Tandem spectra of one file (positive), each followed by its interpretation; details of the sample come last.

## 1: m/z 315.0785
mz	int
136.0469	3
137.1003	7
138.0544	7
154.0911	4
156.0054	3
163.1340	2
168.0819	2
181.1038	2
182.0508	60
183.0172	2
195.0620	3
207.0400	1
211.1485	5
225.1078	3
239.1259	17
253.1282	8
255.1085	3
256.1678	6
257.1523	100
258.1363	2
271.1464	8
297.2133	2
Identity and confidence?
Best ion formula, uncertain: C10H16N2NaO8+. A better scan would help confirm this. Much of the strong signal is not assigned to this ion. RT 2.1 min.

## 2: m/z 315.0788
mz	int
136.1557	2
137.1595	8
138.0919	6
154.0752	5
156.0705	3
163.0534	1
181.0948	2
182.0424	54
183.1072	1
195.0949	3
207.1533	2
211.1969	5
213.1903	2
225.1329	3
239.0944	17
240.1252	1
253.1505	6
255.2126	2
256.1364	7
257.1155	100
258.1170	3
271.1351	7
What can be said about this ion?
Best ion formula, uncertain: C10H16N2NaO8+. A better scan would help confirm this. Much of the strong signal is not assigned to this ion. RT 2.1 min.

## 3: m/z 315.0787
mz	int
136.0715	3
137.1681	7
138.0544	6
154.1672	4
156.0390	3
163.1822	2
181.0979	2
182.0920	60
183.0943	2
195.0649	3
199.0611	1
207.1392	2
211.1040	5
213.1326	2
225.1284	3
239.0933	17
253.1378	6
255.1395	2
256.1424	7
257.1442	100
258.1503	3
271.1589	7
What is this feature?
Best ion formula, uncertain: C10H16N2NaO8+. A better scan would help confirm this. Much of the strong signal is not assigned to this ion. RT 2.1 min.

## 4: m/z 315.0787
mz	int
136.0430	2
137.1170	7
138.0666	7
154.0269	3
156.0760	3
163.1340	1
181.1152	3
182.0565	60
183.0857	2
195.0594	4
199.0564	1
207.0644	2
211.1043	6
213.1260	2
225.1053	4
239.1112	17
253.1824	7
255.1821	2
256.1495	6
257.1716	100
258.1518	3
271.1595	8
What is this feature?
Best ion formula, uncertain: C10H16N2NaO8+. A better scan would help confirm this. Much of the strong signal is not assigned to this ion. RT 2.1 min.

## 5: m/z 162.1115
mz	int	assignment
60.0802	99	C3H10N+
85.0341	7
102.1339	33
103.0616	100
Which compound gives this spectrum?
Best ion formula, uncertain: C7H16NO3+. A better scan would help confirm this. Estimated probability 0.83. RT 2.0 min.

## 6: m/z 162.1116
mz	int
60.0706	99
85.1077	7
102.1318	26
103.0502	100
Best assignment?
Best ion formula, uncertain: C7H16NO3+. A better scan would help confirm this. Much of the strong signal is not assigned to this ion. RT 2.1 min.

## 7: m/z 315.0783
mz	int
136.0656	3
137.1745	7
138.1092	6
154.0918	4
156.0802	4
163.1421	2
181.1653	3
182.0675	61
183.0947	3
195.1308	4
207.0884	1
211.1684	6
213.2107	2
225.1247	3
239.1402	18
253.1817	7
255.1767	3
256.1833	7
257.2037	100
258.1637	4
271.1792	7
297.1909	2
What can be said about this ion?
Best ion formula, uncertain: C10H16N2NaO8+. A better scan would help confirm this. Much of the strong signal is not assigned to this ion. RT 2.0 min.

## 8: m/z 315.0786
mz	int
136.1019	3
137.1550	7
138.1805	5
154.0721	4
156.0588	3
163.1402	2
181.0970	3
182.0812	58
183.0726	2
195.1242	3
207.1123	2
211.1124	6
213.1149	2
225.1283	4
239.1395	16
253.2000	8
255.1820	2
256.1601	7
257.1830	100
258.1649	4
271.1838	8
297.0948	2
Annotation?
Best ion formula, uncertain: C10H16N2NaO8+. A better scan would help confirm this. Much of the strong signal is not assigned to this ion. RT 2.1 min.

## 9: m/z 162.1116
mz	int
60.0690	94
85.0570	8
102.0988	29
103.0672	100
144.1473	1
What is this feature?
Best ion formula, uncertain: C7H16NO3+. A better scan would help confirm this. Much of the strong signal is not assigned to this ion. RT 2.2 min.

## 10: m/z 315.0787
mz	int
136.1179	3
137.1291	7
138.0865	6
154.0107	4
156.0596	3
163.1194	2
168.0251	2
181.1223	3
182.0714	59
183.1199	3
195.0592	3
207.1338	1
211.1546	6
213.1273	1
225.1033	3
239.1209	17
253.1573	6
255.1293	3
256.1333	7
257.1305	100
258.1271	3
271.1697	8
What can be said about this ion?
Best ion formula, uncertain: C10H16N2NaO8+. A better scan would help confirm this. Much of the strong signal is not assigned to this ion. RT 2.1 min.

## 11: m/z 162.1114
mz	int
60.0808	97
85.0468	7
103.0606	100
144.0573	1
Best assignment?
Best ion formula, uncertain: C7H16NO3+. Much of the strong signal is not assigned to this ion. RT 2.0 min.

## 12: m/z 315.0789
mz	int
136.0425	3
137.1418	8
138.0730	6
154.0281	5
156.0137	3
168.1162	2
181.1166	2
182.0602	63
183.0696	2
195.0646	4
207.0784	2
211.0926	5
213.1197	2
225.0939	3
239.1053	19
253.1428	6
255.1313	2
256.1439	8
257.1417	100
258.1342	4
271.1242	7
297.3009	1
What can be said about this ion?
Best ion formula, uncertain: C10H16N2NaO8+. A better scan would help confirm this. Much of the strong signal is not assigned to this ion. RT 2.2 min.

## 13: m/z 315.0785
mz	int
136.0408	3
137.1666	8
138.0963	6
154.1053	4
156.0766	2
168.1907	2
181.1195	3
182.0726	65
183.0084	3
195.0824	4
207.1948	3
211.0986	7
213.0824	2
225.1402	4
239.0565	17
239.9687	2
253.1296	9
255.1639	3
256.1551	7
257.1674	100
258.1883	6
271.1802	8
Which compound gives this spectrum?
Best ion formula, uncertain: C10H16N2NaO8+. A better scan would help confirm this. Much of the strong signal is not assigned to this ion. RT 2.0 min.

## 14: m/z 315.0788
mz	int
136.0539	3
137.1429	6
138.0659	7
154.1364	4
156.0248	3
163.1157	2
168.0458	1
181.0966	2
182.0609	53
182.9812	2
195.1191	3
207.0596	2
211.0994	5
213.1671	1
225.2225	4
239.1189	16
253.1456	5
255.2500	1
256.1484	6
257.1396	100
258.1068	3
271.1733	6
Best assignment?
Best ion formula, uncertain: C10H16N2NaO8+. A better scan would help confirm this. Much of the strong signal is not assigned to this ion. RT 2.2 min.

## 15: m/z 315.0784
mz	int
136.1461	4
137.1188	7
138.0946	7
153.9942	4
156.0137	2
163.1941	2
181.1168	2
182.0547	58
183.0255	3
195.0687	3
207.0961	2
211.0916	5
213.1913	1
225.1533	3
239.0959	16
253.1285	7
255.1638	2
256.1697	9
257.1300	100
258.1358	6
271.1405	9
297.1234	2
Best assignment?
Best ion formula, uncertain: C10H16N2NaO8+. A better scan would help confirm this. Much of the strong signal is not assigned to this ion. RT 2.0 min.

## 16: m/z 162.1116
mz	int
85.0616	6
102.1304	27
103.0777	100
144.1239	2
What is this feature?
Best ion formula, uncertain: C7H16NO3+. A better scan would help confirm this. Much of the strong signal is not assigned to this ion. RT 2.1 min.

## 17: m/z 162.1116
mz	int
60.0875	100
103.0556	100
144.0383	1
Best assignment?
Best ion formula, uncertain: C7H16NO3+. Much of the strong signal is not assigned to this ion. RT 2.1 min.

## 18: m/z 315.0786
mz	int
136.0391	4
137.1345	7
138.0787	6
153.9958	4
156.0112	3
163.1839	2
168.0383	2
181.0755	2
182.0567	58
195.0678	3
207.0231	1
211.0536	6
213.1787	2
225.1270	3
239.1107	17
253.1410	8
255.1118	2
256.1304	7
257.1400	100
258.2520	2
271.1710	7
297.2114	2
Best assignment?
Best ion formula, uncertain: C10H16N2NaO8+. A better scan would help confirm this. Much of the strong signal is not assigned to this ion. RT 2.1 min.

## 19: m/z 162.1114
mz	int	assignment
60.0596	96
85.0588	8
103.0759	100	C5H11O2+ (C2H5NO lost)
What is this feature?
Best ion formula, uncertain: C7H16NO3+. Estimated probability 0.58. RT 2.1 min.

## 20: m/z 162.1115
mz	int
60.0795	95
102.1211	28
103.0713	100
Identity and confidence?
The ion is C7H16NO3+. A better scan would help confirm this. Much of the strong signal is not assigned to this ion. RT 2.1 min.

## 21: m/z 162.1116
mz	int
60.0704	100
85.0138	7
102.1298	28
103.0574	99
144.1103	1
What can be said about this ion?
Best ion formula, uncertain: C7H16NO3+. A better scan would help confirm this. Much of the strong signal is not assigned to this ion. RT 2.1 min.

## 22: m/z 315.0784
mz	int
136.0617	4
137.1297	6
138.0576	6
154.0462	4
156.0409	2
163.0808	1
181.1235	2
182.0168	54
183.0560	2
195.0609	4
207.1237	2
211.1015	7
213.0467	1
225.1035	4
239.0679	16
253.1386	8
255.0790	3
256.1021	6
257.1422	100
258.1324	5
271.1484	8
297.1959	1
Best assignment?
Best ion formula, uncertain: C10H16N2NaO8+. A better scan would help confirm this. Much of the strong signal is not assigned to this ion. RT 2.0 min.

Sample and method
Organism: Homo sapiens
Acquired on: LTQ Orbitrap Velos (Thermo Scientific)
Sample metadata: material: maternal plasma
Study: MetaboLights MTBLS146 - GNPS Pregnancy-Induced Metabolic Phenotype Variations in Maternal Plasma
Tags: Homo sapiens
